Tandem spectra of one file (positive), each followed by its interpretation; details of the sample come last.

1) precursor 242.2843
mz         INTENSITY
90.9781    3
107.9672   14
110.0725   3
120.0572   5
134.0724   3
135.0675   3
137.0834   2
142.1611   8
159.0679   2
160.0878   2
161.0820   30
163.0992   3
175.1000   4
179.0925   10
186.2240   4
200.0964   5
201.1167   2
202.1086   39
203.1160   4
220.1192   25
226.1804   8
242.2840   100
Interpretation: Ion formula probably C16H36N+. Some main peaks are unassigned, so the spectrum may be mixed. RT 431 s.

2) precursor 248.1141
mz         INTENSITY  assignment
95.0616    9
97.0775    10
109.0770   4          C6H9N2+
110.0727   8
112.0885   11
122.0727   4
124.0869   53         C6H10N3+
136.0875   4          C7H10N3+
137.0839   45         C8H11NO+•
148.0881   7
161.0821   100        C8H9N4+ loss of C3H5NO2
162.0878   10
163.0999   10
165.0791   9
165.1157   10
179.0926   86         C8H11N4O+ loss of C3H3NO
180.0986   10
202.1123   12
205.1223   4
207.0911   12
207.1257   4
220.1189   32         C10H14N5O+ loss of CO
Interpretation: Ion formula probably C11H14N5O2+. RT 432 s.

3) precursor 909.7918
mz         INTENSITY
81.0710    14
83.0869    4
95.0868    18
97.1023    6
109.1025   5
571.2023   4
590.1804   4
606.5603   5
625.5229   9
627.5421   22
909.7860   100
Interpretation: Ion formula probably C59H105O6+. This scan alone may not settle the call. RT 432 s.

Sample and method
Organism or sample type: Homo sapiens
Acquired on: Q Exactive
Preparation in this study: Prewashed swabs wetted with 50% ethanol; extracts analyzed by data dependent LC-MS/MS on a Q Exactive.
Material: skin and surface swab
Extract: 50% ethanol swab
Project: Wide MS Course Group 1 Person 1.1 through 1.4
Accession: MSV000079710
